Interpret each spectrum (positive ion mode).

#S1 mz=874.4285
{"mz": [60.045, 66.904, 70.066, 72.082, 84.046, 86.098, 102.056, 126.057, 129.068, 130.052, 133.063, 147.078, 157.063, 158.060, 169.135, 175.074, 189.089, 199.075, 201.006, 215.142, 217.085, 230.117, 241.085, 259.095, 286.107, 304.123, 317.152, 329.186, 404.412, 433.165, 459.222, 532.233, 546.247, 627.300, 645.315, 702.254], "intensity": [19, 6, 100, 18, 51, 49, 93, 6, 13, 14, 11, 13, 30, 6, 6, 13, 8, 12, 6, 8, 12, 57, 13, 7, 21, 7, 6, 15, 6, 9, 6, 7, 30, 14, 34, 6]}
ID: Fragments with one fitting formula: 86.098 C5H12N+, 84.046 C4H6NO+, 72.082 C4H10N+, 70.066 C4H8N+, 60.045 C2H6NO+. Commonly read as 86.098 (leucine or isoleucine immonium), 84.046 (glutamate or glutamine fragment), 70.066 (proline immonium), though other structures fit. No confident formula. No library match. tR 3.7 min.

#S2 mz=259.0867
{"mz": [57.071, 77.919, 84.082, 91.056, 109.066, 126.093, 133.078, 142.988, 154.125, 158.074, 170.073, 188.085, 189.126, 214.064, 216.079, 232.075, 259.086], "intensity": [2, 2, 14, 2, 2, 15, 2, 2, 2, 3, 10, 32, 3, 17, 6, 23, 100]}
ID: Neutral losses: HCN to 232.075, CH3NO to 214.064. Fragments with one fitting formula: 84.082 C5H10N+, 57.071 C4H9+. Commonly read as 84.082 (lysine or pipecolate immonium), though other structures fit. Tentative formulas, best first: C9H15N4O3S+ (58% of fragment height). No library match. tR 3.6 min.

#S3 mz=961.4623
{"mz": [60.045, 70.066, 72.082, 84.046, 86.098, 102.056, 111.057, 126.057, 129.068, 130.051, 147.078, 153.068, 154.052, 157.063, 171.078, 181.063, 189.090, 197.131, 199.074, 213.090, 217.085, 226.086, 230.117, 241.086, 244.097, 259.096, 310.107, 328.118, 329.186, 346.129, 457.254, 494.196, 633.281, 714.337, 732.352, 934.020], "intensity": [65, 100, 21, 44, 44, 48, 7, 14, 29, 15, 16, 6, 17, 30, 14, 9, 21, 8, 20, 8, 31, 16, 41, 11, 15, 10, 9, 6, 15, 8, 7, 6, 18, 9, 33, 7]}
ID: Fragments with one fitting formula: 86.098 C5H12N+, 84.046 C4H6NO+, 72.082 C4H10N+, 70.066 C4H8N+, 60.045 C2H6NO+. Commonly read as 86.098 (leucine or isoleucine immonium), 84.046 (glutamate or glutamine fragment), 70.066 (proline immonium), though other structures fit. No confident formula. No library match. tR 3.7 min.

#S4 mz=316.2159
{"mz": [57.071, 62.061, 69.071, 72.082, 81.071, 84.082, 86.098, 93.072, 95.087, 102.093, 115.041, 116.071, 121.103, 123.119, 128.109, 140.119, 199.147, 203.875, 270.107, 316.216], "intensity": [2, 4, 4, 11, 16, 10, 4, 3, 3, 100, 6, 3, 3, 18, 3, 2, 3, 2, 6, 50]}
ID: Fragments with one fitting formula: 84.082 C5H10N+, 81.071 C6H9+, 72.082 C4H10N+. No confident formula. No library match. tR 3.7 min.

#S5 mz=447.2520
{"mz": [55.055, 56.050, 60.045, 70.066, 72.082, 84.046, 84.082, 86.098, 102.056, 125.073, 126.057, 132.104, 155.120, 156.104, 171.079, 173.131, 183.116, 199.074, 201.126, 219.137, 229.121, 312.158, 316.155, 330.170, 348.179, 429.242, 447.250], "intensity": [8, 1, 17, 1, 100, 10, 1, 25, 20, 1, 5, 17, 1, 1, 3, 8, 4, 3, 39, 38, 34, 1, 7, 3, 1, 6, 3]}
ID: Fragments with one fitting formula: 86.098 C5H12N+, 84.046 C4H6NO+, 72.082 C4H10N+, 60.045 C2H6NO+, 55.055 C4H7+. Commonly read as 86.098 (leucine or isoleucine immonium), though other structures fit. No confident formula. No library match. tR 3.6 min.

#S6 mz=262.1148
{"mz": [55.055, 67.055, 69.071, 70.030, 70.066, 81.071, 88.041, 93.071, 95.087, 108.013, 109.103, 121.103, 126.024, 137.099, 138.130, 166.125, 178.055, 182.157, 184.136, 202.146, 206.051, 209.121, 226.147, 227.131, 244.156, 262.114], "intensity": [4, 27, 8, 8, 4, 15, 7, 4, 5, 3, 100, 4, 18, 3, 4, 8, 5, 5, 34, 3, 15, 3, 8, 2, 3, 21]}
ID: No confident formula. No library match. tR 3.6 min.

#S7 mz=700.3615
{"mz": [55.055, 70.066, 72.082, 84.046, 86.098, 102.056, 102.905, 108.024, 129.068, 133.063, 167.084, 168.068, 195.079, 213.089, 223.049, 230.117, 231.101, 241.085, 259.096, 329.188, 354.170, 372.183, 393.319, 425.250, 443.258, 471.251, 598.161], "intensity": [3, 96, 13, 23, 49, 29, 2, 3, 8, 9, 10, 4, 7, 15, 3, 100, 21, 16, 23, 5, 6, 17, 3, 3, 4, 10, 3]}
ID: Fragments with one fitting formula: 86.098 C5H12N+, 84.046 C4H6NO+, 72.082 C4H10N+, 70.066 C4H8N+. Commonly read as 86.098 (leucine or isoleucine immonium), 84.046 (glutamate or glutamine fragment), 70.066 (proline immonium), though other structures fit. No confident formula. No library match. tR 3.7 min.

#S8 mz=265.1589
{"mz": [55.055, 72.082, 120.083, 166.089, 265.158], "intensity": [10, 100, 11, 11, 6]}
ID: Ion formula probably C11H25N2O3S+. Confidence 0.57. tR 3.7 min.
Peak assignments: 55.055 C4H7+ | 72.082 C4H10N+ | 166.089 C6H16NO2S+ | 265.158 C11H25N2O3S+ precursor

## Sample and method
Organism: Mus musculus
Mass spectrometer: Q Exactive
Title: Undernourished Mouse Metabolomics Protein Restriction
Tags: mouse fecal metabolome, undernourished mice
